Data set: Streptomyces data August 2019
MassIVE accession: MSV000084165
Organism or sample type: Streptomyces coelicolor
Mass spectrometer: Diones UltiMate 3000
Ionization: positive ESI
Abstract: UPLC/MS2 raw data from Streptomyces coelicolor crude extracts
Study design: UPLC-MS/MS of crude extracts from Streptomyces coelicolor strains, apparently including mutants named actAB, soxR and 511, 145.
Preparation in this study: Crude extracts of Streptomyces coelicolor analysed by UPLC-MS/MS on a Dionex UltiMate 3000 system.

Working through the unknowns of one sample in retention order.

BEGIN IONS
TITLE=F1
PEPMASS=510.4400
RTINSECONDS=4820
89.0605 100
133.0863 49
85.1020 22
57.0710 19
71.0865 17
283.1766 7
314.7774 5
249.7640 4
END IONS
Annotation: Tentatively CCCCCCCCCCCCCCCOCCOCCOCCOCCOCCOCCO or a related isomer (C27H56O7, [M+NH4]+).
Ranked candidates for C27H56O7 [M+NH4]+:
CCCCCCCCCCCCCCCOCCOCCOCCOCCOCCOCCO: 65%
something else: 35%
Peaks:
57.0710: C4H9+
71.0865: C5H11+
85.1020: C6H13+
283.1766: C12H27O7+

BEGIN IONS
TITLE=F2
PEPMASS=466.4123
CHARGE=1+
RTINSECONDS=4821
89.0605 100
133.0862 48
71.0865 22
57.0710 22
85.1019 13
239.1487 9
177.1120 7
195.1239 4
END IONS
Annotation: Tentatively CCCCCCCCCCCCCCCOCCOCCOCCOCCOCCO or a related isomer (C25H52O6, [M+NH4]+). Class: Organooxygen compounds.
Ranked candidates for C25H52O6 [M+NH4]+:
CCCCCCCCCCCCCCCOCCOCCOCCOCCOCCO: 56%
something else: 44%
Peaks:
57.0710: C4H9+
71.0865: C5H11+
85.1019: C6H13+
195.1239: C8H19O5+

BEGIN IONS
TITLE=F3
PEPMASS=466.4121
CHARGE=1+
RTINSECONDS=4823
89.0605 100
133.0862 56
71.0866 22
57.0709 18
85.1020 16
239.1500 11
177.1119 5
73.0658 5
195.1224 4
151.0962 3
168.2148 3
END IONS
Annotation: Tentatively CCCCCCCCCCCCCCCOCCOCCOCCOCCOCCO or a related isomer (C25H52O6, [M+NH4]+). Class: Organooxygen compounds.
Ranked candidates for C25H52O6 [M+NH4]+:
CCCCCCCCCCCCCCCOCCOCCOCCOCCOCCO: 55%
something else: 45%
Peaks:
57.0709: C4H9+
71.0866: C5H11+
73.0658: C4H9O+
85.1020: C6H13+
239.1500: C10H23O6+

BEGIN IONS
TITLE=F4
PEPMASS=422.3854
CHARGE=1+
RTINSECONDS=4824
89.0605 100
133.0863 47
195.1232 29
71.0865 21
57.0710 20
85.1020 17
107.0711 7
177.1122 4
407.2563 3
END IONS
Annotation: Tentatively 2-[2-[2-(2-pentadecoxyethoxy)ethoxy]ethoxy]ethanol, CCCCCCCCCCCCCCCOCCOCCOCCOCCO or a related isomer (C23H48O5, [M+NH4]+).
Ranked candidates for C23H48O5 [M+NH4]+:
2-[2-[2-(2-pentadecoxyethoxy)ethoxy]ethoxy]ethanol, CCCCCCCCCCCCCCCOCCOCCOCCOCCO: 70%
something else: 30%
Peaks:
57.0710: C4H9+
71.0865: C5H11+
85.1020: C6H13+
107.0711: C4H11O3+
195.1232: C8H19O5+

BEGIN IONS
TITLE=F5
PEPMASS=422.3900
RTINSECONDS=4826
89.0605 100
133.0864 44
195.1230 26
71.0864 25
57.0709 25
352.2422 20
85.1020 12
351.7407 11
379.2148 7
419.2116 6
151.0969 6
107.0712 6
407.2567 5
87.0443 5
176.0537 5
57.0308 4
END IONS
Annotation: Fragments with one fitting formula: 107.0712 C4H11O3+, 89.0605 C4H9O2+, 85.1020 C6H13+, 71.0864 C5H11+. Commonly read as 89.0605 (polyethylene glycol unit), though other structures fit.

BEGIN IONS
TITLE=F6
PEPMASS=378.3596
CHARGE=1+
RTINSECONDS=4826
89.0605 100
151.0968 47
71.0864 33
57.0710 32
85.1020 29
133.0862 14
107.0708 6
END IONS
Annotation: Tentatively 2-[2-(2-pentadecoxyethoxy)ethoxy]ethanol, CCCCCCCCCCCCCCCOCCOCCOCCO or a related isomer (C21H44O4, [M+NH4]+).
Ranked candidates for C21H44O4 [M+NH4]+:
2-[2-(2-pentadecoxyethoxy)ethoxy]ethanol, CCCCCCCCCCCCCCCOCCOCCOCCO: 55%
something else: 45%
Peaks:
57.0710: C4H9+
71.0864: C5H11+
85.1020: C6H13+
107.0708: C4H11O3+
151.0968: C6H15O4+

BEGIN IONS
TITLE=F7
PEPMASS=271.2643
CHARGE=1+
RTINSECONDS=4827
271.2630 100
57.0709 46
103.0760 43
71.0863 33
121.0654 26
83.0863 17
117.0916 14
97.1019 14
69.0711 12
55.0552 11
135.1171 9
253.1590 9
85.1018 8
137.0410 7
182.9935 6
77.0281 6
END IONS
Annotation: Fragments with one fitting formula: 117.0916 C6H13O2+, 103.0760 C5H11O2+, 97.1019 C7H13+, 85.1018 C6H13+, 83.0863 C6H11+, 71.0863 C5H11+.

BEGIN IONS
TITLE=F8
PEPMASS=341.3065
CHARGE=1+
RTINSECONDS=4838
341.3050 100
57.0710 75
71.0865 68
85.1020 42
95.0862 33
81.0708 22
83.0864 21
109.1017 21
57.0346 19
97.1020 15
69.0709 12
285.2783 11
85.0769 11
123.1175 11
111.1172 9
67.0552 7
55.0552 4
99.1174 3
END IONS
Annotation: Likely the lipid MG 18:0 (C21H42O4, [M+H-H2O]+).
Peaks:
55.0552: C4H7+
57.0346: C3H5O+
57.0710: C4H9+
67.0552: C5H7+
69.0709: C5H9+
71.0865: C5H11+
81.0708: C6H9+
83.0864: C6H11+
85.1020: C6H13+
95.0862: C7H11+
97.1020: C7H13+
99.1174: C7H15+
109.1017: C8H13+
111.1172: C8H15+
123.1175: C9H15+
341.3050: precursor

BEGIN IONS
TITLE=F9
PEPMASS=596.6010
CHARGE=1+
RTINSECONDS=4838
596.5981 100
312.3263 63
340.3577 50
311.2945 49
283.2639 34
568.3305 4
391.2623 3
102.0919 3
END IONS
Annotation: Best ion formula, uncertain: C38H78NO3+. A better scan would help confirm this.

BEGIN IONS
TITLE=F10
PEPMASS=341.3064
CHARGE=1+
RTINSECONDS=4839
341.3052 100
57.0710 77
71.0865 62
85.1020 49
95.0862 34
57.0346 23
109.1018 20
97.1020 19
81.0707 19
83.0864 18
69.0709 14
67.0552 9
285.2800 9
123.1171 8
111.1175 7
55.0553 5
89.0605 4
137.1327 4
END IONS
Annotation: Likely the lipid MG 18:0 (C21H42O4, [M+H-H2O]+).
Peaks:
55.0553: C4H7+
57.0346: C3H5O+
57.0710: C4H9+
67.0552: C5H7+
69.0709: C5H9+
71.0865: C5H11+
81.0707: C6H9+
83.0864: C6H11+
85.1020: C6H13+
95.0862: C7H11+
97.1020: C7H13+
109.1018: C8H13+
111.1175: C8H15+
123.1171: C9H15+
137.1327: C10H17+
285.2800: C18H37O2+ (C3H4O lost)
341.3052: precursor

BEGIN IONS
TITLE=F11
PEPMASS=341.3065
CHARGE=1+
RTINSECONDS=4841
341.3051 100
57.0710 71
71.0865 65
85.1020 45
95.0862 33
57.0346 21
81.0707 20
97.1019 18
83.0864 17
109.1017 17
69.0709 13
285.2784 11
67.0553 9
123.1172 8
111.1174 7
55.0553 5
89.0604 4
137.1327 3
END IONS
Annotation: Likely the lipid MG 18:0 (C21H42O4, [M+H-H2O]+).
Peaks:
55.0553: C4H7+
57.0346: C3H5O+
57.0710: C4H9+
67.0553: C5H7+
69.0709: C5H9+
71.0865: C5H11+
81.0707: C6H9+
83.0864: C6H11+
85.1020: C6H13+
95.0862: C7H11+
97.1019: C7H13+
109.1017: C8H13+
111.1174: C8H15+
123.1172: C9H15+
137.1327: C10H17+
341.3051: precursor

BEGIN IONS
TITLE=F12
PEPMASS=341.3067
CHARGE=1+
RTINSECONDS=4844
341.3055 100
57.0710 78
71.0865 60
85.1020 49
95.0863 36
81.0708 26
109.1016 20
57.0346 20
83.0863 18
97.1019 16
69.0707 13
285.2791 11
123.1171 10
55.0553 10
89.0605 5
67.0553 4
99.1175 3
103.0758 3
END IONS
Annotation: Likely the lipid MG 18:0 (C21H42O4, [M+H-H2O]+).
Peaks:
55.0553: C4H7+
57.0346: C3H5O+
57.0710: C4H9+
67.0553: C5H7+
69.0707: C5H9+
71.0865: C5H11+
81.0708: C6H9+
83.0863: C6H11+
85.1020: C6H13+
95.0863: C7H11+
97.1019: C7H13+
99.1175: C7H15+
109.1016: C8H13+
123.1171: C9H15+
341.3055: precursor

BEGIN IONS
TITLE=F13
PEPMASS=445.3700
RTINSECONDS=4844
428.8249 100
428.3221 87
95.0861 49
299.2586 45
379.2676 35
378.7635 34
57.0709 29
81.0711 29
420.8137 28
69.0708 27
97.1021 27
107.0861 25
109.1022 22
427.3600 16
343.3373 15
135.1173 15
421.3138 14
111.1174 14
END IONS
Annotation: Best ion formula, uncertain: C29H49O3+.

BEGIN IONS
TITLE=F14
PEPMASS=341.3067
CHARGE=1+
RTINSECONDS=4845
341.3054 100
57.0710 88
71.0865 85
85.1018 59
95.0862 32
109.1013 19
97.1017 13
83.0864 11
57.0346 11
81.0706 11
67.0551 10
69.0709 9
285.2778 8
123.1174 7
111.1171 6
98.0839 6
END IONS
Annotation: Likely the lipid MG 18:0 (C21H42O4, [M+H-H2O]+).
Peaks:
57.0346: C3H5O+
57.0710: C4H9+
67.0551: C5H7+
69.0709: C5H9+
71.0865: C5H11+
81.0706: C6H9+
83.0864: C6H11+
85.1018: C6H13+
95.0862: C7H11+
97.1017: C7H13+
109.1013: C8H13+
111.1171: C8H15+
123.1174: C9H15+
341.3054: precursor

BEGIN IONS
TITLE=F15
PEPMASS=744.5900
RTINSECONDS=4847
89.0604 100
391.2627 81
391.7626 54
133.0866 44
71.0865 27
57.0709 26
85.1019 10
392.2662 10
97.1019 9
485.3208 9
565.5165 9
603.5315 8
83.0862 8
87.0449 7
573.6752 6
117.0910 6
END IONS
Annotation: Fragments with one fitting formula: 133.0866 C6H13O3+, 97.1019 C7H13+, 89.0604 C4H9O2+, 87.0449 C4H7O2+, 85.1019 C6H13+, 83.0862 C6H11+, 71.0865 C5H11+, 57.0709 C4H9+. Commonly read as 133.0866 (polyethylene glycol unit), 89.0604 (polyethylene glycol unit), though other structures fit.

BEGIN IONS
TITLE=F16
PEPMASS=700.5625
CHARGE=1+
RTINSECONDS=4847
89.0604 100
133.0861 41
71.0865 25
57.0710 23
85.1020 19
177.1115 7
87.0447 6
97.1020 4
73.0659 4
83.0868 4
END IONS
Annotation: Tentatively CCCCCCCCCCCCCCCCOCCOCCOCCOCCOCCOCCOCCOCCOCCOCCO or a related isomer (C36H74O11, [M+NH4]+).
Ranked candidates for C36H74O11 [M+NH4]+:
CCCCCCCCCCCCCCCCOCCOCCOCCOCCOCCOCCOCCOCCOCCOCCO: 51%
something else: 49%
Peaks:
57.0710: C4H9+
71.0865: C5H11+
85.1020: C6H13+
87.0447: C4H7O2+
89.0604: C4H9O2+
97.1020: C7H13+
133.0861: C6H13O3+

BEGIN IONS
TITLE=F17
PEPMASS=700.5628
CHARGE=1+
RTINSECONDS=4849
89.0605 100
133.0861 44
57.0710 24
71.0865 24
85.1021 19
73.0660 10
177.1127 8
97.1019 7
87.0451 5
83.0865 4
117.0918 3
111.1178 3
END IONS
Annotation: Tentatively CCCCCCCCCCCCCCCCOCCOCCOCCOCCOCCOCCOCCOCCOCCOCCO or a related isomer (C36H74O11, [M+NH4]+).
Ranked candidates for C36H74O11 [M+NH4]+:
CCCCCCCCCCCCCCCCOCCOCCOCCOCCOCCOCCOCCOCCOCCOCCO: 51%
something else: 49%
Peaks:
57.0710: C4H9+
71.0865: C5H11+
73.0660: C4H9O+
85.1021: C6H13+
87.0451: C4H7O2+
89.0605: C4H9O2+
97.1019: C7H13+
133.0861: C6H13O3+
177.1127: C8H17O4+

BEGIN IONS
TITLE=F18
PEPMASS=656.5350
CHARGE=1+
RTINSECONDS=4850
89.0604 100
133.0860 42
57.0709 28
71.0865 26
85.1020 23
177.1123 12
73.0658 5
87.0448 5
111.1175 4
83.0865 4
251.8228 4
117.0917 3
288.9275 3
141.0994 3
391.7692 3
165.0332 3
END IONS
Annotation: Likely CCCCCCCCCCCCCCCCOCCOCCOCCOCCOCCOCCOCCOCCOCCO or a close isomer (C34H70O10, [M+NH4]+). Class: Organooxygen compounds.
Ranked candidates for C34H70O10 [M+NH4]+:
CCCCCCCCCCCCCCCCOCCOCCOCCOCCOCCOCCOCCOCCOCCO: 71%
something else: 29%
Peaks:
57.0709: C4H9+
71.0865: C5H11+
73.0658: C4H9O+
85.1020: C6H13+
87.0448: C4H7O2+

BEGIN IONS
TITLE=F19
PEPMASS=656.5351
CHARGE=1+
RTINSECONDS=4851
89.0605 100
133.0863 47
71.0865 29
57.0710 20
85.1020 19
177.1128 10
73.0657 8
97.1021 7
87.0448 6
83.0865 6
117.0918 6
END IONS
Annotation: Likely CCCCCCCCCCCCCCCCOCCOCCOCCOCCOCCOCCOCCOCCOCCO or a close isomer (C34H70O10, [M+NH4]+). Class: Organooxygen compounds.
Ranked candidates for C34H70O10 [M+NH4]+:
CCCCCCCCCCCCCCCCOCCOCCOCCOCCOCCOCCOCCOCCOCCO: 71%
something else: 29%
Peaks:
57.0710: C4H9+
71.0865: C5H11+
73.0657: C4H9O+
83.0865: C6H11+
85.1020: C6H13+
87.0448: C4H7O2+
97.1021: C7H13+
117.0918: C6H13O2+

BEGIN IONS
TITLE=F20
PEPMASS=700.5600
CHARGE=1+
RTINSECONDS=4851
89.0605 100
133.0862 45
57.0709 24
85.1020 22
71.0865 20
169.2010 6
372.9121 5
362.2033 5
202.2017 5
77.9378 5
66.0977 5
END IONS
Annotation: Tentatively CCCCCCCCCCCCCCCCOCCOCCOCCOCCOCCOCCOCCOCCOCCOCCO or a related isomer (C36H74O11, [M+NH4]+). Class: Organooxygen compounds.
Ranked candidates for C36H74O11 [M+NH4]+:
CCCCCCCCCCCCCCCCOCCOCCOCCOCCOCCOCCOCCOCCOCCOCCO: 58%
something else: 42%
Peaks:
57.0709: C4H9+
71.0865: C5H11+
85.1020: C6H13+
89.0605: C4H9O2+
133.0862: C6H13O3+

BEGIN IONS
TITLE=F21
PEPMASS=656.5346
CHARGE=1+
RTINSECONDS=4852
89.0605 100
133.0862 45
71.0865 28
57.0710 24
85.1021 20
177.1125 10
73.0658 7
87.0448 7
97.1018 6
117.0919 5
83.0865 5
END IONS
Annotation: Tentatively CCCCCCCCCCCCCCCCOCCOCCOCCOCCOCCOCCOCCOCCOCCO or a related isomer (C34H70O10, [M+NH4]+).
Ranked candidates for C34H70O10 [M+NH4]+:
CCCCCCCCCCCCCCCCOCCOCCOCCOCCOCCOCCOCCOCCOCCO: 64%
something else: 36%
Peaks:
57.0710: C4H9+
71.0865: C5H11+
73.0658: C4H9O+
83.0865: C6H11+
85.1021: C6H13+
87.0448: C4H7O2+
97.1018: C7H13+
117.0919: C6H13O2+

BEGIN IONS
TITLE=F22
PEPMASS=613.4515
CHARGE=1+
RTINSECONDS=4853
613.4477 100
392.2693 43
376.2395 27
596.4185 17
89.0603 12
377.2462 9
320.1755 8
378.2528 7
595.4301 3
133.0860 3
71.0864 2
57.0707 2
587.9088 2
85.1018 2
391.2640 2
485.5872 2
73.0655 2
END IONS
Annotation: Fragments with one fitting formula: 89.0603 C4H9O2+, 71.0864 C5H11+, 57.0707 C4H9+. Commonly read as 89.0603 (polyethylene glycol unit), though other structures fit.

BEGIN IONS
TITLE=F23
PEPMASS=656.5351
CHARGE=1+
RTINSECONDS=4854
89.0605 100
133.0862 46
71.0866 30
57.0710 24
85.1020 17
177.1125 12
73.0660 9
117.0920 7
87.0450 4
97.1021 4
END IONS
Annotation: Likely CCCCCCCCCCCCCCCCOCCOCCOCCOCCOCCOCCOCCOCCOCCO or a close isomer (C34H70O10, [M+NH4]+).
Ranked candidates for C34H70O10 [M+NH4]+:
CCCCCCCCCCCCCCCCOCCOCCOCCOCCOCCOCCOCCOCCOCCO: 71%
something else: 29%
Peaks:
57.0710: C4H9+
71.0866: C5H11+
73.0660: C4H9O+
85.1020: C6H13+
117.0920: C6H13O2+

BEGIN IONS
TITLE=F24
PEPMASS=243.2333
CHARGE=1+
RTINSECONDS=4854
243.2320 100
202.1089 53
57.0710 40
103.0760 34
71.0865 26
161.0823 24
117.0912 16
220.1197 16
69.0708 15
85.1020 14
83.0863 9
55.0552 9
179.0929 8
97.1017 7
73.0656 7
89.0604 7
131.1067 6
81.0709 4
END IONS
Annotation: Likely formula C15H30O2 ([M+H]+, ion C15H31O2+). Class: Fatty Acyls.
Peaks:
55.0552: C4H7+ (C11H24O2 lost)
57.0710: C4H9+ (C11H22O2 lost)
69.0708: C5H9+ (C10H22O2 lost)
71.0865: C5H11+ (C10H20O2 lost)
73.0656: C4H9O+ (C11H22O lost)
81.0709: C6H9+ (C9H22O2 lost)
83.0863: C6H11+ (C9H20O2 lost)
85.1020: C6H13+ (C9H18O2 lost)
97.1017: C7H13+ (C8H18O2 lost)
103.0760: C5H11O2+ (C10H20 lost)
117.0912: C6H13O2+ (C9H18 lost)
131.1067: C7H15O2+ (C8H16 lost)
243.2320: precursor

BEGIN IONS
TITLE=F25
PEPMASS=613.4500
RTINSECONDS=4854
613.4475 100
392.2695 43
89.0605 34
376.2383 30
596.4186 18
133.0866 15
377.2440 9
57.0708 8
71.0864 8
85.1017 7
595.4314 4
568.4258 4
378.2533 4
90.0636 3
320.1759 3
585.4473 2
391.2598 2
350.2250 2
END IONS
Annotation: Fragments with one fitting formula: 133.0866 C6H13O3+, 89.0605 C4H9O2+, 85.1017 C6H13+, 71.0864 C5H11+, 57.0708 C4H9+. Commonly read as 133.0866 (polyethylene glycol unit), 89.0605 (polyethylene glycol unit), though other structures fit.
